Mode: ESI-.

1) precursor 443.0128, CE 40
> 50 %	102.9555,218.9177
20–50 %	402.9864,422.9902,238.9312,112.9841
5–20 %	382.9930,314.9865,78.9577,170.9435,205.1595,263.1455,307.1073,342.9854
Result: Reads as inorganic or metal-containing ion. This scan alone may not settle the call. The spectrum may be mixed. RT = 433 s

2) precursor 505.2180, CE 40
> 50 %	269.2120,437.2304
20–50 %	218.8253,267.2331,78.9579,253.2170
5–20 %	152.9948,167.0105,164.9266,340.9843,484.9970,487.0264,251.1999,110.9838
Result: Tentative composition C21H39NaO10P-. Another ion of the same compound would help confirm this. The spectrum may be mixed. RT = 433 s.
Fragment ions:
78.9579 O3P-
251.1999 C16H27O2-
253.2170 C16H29O2-
267.2331 C17H31O2-
269.2120 C16H29O3-
437.2304 C20H38O8P- (loss of CHNaO2)

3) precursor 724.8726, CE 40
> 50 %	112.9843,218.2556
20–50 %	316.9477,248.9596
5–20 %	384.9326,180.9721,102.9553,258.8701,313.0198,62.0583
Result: Probably not a sample metabolite as such: salt cluster ion, C11H7O18F6Na8-. RT = 434 s

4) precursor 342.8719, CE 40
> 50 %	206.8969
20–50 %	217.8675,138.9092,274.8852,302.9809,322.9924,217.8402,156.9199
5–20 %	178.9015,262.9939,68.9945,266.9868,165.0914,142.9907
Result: Reads as inorganic or metal-containing ion. The spectrum may be mixed. RT = 434 s

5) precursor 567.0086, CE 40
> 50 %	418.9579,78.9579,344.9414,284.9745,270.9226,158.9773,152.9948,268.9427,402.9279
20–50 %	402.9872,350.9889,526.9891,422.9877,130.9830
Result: Reads as inorganic or metal-containing ion. RT = 434 s

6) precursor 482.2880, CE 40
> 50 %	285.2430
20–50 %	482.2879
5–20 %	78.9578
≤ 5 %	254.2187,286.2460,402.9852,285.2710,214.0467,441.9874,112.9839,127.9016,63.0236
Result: Tentatively the lipid LPE 17:0;O (C22H46NO8P, [M-H]-). RT = 434 s.
Fragment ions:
78.9578 O3P-
285.2430 C17H33O3- (loss of C5H12NO5P)
482.2879 C22H45NO8P- precursor

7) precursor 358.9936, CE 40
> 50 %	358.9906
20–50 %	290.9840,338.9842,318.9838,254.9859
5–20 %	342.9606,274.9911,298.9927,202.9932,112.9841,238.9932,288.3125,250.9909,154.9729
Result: Reads as inorganic or metal-containing ion. RT = 434 s

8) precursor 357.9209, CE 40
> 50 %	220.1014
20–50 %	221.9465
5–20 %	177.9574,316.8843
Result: Reads as inorganic or metal-containing ion. RT = 434 s

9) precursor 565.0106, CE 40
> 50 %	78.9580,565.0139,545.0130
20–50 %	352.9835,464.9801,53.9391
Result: Reads as inorganic or metal-containing ion. RT = 434 s

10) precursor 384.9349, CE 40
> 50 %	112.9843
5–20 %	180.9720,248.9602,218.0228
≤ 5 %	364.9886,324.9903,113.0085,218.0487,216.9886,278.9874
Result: Probably not a sample metabolite as such: salt cluster ion, C6O6F9Na2-. RT = 435 s

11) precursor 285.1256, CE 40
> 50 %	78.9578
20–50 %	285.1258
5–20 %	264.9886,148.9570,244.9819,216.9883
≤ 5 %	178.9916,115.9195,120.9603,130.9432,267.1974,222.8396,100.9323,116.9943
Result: Ranked ion formulas (unconfirmed): C14H22O4P- (30% of fragment height). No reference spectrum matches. RT = 435 s

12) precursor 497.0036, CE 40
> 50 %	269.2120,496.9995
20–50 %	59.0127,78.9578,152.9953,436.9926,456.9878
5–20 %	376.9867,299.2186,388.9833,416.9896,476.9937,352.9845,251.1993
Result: No confident formula. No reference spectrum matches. The spectrum may be mixed. RT = 435 s

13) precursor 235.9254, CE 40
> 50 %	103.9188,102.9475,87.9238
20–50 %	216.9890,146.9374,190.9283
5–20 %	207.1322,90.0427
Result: Reads as inorganic or metal-containing ion. RT = 435 s

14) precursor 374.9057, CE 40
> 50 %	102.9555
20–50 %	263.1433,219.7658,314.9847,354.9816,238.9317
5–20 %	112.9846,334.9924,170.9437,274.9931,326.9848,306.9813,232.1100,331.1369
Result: Reads as inorganic or metal-containing ion. This scan alone may not settle the call. The spectrum may be mixed. RT = 435 s

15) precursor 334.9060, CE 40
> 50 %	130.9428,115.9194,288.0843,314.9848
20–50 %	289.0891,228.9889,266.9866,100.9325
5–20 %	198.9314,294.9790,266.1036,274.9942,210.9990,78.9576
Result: Reads as inorganic or metal-containing ion. This scan alone may not settle the call. The spectrum may be mixed. RT = 435 s

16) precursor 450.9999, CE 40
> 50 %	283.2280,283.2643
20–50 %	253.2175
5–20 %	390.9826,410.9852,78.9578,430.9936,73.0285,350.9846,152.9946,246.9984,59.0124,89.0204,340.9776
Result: No confident formula. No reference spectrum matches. The spectrum may be mixed. RT = 435 s

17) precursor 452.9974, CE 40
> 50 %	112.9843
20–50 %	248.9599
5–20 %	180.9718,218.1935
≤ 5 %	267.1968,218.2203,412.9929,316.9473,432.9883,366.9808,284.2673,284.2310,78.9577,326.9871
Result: Reads as inorganic or metal-containing ion. The spectrum may be mixed. RT = 436 s

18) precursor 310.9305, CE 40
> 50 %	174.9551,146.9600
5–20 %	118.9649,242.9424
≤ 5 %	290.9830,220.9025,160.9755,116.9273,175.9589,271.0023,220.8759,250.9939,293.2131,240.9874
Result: Reads as inorganic or metal-containing ion. RT = 436 s

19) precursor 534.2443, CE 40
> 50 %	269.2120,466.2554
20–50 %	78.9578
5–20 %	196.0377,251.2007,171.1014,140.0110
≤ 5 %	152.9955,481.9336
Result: Tentatively the lipid PE 16:0 (C21H42NO8P, [M-H+HCOONa]-). Another ion of the same compound would help confirm this. RT = 436 s.
Fragment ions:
78.9578 O3P-
171.1014 C9H15O3-
251.2007 C16H27O2-
269.2120 C16H29O3-
466.2554 C21H41NO8P- (loss of CHNaO2)

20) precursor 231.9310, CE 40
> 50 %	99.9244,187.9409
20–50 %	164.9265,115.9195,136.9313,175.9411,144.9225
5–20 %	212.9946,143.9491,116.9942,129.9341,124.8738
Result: Reads as inorganic or metal-containing ion. RT = 436 s

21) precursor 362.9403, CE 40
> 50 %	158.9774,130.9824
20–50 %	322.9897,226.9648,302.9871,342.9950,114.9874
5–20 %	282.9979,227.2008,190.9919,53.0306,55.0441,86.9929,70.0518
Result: Reads as inorganic or metal-containing ion. The spectrum may be mixed. RT = 436 s

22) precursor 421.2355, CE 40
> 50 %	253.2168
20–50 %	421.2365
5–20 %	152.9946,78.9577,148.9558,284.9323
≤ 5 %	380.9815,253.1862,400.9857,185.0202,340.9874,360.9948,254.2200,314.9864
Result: Likely the lipid LPA 17:1 (C20H39O7P, [M-H]-). This scan alone may not settle the call. RT = 436 s.
Fragment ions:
78.9577 O3P-
152.9946 C3H6O5P-
253.2168 C16H29O2- (loss of C4H9O5P)
421.2365 C20H38O7P- precursor

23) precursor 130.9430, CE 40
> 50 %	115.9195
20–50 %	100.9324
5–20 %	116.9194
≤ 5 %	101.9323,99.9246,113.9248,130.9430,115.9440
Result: Reads as inorganic or metal-containing ion. RT = 437 s

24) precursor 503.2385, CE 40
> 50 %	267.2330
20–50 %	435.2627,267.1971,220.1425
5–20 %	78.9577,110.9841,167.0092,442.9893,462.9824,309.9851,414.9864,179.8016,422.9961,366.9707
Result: Likely the lipid LPA 18:1 (C21H41O7P, [M-H+HCOONa]-). Another ion of the same compound would help confirm this. The spectrum may be mixed. RT = 437 s.
Fragment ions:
78.9577 O3P-
267.2330 C17H31O2-

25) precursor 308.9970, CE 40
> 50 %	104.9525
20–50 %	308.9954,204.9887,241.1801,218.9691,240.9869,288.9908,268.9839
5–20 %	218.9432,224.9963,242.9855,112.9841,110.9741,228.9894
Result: Tentative composition C12H3F6O3-. Much of the strong signal is not assigned to this ion. The spectrum may be mixed. RT = 437 s

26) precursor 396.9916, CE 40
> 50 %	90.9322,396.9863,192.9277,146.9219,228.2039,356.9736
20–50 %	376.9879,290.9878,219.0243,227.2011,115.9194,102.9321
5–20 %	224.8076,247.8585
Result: Reads as inorganic or metal-containing ion. The spectrum may be mixed. RT = 437 s

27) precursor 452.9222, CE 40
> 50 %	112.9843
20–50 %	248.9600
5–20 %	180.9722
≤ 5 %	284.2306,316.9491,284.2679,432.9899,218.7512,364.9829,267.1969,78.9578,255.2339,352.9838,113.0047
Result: Reads as inorganic or metal-containing ion. RT = 438 s

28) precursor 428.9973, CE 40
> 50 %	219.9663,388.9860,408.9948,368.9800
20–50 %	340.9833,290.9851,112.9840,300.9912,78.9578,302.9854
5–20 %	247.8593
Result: Reads as inorganic or metal-containing ion. The spectrum may be mixed. RT = 438 s

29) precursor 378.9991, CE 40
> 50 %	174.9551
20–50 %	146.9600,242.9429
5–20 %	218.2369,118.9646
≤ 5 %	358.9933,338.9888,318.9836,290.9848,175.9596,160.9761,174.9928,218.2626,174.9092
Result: Reads as inorganic or metal-containing ion. The spectrum may be mixed. RT = 438 s

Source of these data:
Species: Edwardsiella tarda
Instrument: Agilent 6470A
Medium: M9 minimal medium
Time: 5 h
Material: Bacterial cells
Treatment: control (no arginine)
Strain: ATCC 15947
This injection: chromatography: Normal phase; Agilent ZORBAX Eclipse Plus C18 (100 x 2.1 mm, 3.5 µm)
Data set: Impact of Exogenous Arginine Addition on the Bacterial Metabolome
